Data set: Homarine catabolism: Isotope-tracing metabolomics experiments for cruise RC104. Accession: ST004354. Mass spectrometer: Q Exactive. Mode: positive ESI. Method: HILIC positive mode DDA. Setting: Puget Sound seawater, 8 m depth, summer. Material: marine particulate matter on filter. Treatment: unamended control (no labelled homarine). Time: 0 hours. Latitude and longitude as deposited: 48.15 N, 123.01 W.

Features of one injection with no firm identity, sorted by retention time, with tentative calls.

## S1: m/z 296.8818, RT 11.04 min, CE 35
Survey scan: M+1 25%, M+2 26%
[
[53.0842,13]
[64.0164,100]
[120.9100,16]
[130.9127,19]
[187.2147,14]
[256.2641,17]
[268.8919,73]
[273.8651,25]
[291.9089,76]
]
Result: Likely inorganic or metal-containing ion. Confidence 0.80.

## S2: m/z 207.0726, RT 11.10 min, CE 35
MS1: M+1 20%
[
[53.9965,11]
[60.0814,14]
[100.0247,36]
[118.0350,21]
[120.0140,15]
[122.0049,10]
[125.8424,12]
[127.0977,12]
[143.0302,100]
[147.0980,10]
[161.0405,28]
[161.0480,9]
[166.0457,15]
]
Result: Formula: undetermined. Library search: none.

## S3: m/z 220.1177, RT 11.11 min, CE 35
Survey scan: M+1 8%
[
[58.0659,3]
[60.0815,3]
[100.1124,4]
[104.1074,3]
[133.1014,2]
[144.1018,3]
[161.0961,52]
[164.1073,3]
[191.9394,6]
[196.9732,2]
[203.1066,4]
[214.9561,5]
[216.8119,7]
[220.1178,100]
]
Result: Small ions: 144.1018 C7H14NO2+, 100.1124 C6H14N+. Formula: undetermined. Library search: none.

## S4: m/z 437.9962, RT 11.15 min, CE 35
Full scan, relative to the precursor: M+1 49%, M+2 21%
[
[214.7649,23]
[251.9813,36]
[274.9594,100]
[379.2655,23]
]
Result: Likely inorganic or metal-containing ion. Confidence 0.65.

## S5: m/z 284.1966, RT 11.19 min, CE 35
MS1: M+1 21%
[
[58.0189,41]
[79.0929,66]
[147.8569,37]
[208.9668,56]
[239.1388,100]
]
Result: Ion formula probably C14H26N3O3+.

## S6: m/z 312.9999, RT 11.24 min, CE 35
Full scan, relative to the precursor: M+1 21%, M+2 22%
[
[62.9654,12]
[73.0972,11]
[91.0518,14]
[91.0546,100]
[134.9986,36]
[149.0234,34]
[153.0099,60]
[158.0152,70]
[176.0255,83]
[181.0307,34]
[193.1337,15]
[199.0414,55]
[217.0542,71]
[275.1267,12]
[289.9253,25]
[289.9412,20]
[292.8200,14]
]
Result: Small ions: 149.0234 C8H5O3+, 91.0546 C7H7+. Possible markers: 149.0234 (phthalate), 91.0546 (benzyl or tropylium). Formula: undetermined. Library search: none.

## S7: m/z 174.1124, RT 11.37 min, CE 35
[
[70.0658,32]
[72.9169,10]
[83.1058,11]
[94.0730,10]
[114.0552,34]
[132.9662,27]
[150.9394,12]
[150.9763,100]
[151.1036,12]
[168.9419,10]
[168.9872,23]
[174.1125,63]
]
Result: Ion formula probably C8H16NO3+. The spectrum may be mixed.

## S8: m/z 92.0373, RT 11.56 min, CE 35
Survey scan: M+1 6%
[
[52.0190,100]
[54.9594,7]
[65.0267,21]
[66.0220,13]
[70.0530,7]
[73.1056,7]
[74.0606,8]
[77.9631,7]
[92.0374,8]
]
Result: Neutral losses: HCN to 65.0267. Formula: undetermined. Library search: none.

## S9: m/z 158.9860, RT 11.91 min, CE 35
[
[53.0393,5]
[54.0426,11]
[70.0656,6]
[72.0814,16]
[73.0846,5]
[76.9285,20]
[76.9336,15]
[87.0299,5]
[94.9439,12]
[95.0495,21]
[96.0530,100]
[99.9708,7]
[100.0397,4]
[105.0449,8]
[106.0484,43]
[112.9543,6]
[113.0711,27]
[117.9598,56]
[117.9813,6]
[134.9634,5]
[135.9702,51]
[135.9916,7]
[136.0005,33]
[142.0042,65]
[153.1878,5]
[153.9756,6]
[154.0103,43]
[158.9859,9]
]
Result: Formula: undetermined. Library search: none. The spectrum may be mixed.

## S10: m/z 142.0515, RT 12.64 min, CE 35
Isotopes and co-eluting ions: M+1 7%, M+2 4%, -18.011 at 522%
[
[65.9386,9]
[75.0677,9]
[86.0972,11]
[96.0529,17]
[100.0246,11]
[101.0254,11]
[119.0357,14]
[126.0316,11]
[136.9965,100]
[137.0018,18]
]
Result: Formula: undetermined. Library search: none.

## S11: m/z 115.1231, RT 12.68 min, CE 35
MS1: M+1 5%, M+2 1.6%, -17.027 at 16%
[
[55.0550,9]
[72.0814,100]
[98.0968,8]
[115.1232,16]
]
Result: C6H15N2+; most likely C6H14N2 as [M+H]+. No structure assigned. Confidence 0.74.
Peaks: m/z 115.1232 C6H15N2+ (precursor) | m/z 98.0968 C6H12N+ loss of NH3 | m/z 72.0814 C4H10N+ loss of C2H5N | m/z 55.0550 C4H7+ loss of C2H8N2
Possible structures for C6H14N2 [M+H]+ (probability): 2,4,5-trimethylimidazolidine, CC1NC(C)C(C)N1 (5%) | 2-methyl-1,3-diazepane, CC1NCCCCN1 (4%) | N'-ethenylbutane-1,4-diamine, C=CNCCCCN (4%) | 2-(aziridin-1-yl)-2-methylpropan-1-amine, CC(C)(CN)N1CC1 (3%) | none of these (84%)

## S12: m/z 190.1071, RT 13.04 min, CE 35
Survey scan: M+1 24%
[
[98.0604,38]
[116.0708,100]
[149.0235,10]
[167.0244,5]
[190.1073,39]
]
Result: Small ions: 116.0708 C5H10NO2+, 98.0604 C5H8NO+. Formula: undetermined. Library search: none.

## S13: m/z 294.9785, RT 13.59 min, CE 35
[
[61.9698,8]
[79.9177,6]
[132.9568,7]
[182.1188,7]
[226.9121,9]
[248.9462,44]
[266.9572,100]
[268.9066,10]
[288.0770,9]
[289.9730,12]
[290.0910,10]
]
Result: Likely inorganic or metal-containing ion. Confidence 0.80.

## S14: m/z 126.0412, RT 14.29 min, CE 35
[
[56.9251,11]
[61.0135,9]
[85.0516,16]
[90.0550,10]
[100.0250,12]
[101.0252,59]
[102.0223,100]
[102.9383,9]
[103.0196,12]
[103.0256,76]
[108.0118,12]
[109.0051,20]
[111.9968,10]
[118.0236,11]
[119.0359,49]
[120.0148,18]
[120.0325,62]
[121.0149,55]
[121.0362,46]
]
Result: Formula: undetermined. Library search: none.

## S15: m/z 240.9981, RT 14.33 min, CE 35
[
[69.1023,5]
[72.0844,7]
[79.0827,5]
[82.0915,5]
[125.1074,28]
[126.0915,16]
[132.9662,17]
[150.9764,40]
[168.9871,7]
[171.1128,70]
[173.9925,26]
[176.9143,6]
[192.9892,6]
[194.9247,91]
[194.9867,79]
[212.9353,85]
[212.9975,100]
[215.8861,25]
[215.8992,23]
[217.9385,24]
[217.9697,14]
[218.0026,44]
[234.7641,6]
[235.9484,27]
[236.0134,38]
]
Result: Formula: undetermined. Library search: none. The spectrum may be mixed.

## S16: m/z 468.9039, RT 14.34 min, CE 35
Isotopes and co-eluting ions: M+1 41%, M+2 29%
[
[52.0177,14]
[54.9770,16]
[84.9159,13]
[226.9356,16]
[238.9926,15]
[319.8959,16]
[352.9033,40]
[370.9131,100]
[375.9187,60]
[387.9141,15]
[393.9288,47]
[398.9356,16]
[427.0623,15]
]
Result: Likely inorganic or metal-containing ion. Confidence 0.80.

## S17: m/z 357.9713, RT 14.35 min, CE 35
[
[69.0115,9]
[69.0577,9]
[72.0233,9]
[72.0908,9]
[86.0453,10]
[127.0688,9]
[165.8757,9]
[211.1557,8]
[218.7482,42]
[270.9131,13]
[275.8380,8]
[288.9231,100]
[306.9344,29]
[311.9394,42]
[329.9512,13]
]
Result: Likely inorganic or metal-containing ion. Confidence 0.65. The spectrum may be mixed.

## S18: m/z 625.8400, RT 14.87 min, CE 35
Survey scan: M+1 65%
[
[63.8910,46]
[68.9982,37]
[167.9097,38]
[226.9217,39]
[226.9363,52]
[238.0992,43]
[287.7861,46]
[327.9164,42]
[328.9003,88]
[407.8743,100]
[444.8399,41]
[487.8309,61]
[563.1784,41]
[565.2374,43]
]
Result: Likely inorganic or metal-containing ion. Confidence 0.65.

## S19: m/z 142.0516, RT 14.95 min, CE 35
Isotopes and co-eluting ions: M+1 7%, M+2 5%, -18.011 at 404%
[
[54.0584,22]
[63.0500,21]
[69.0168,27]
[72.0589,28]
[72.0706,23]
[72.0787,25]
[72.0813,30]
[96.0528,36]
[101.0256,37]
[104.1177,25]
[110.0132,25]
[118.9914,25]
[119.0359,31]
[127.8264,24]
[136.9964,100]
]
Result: Formula: undetermined. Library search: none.
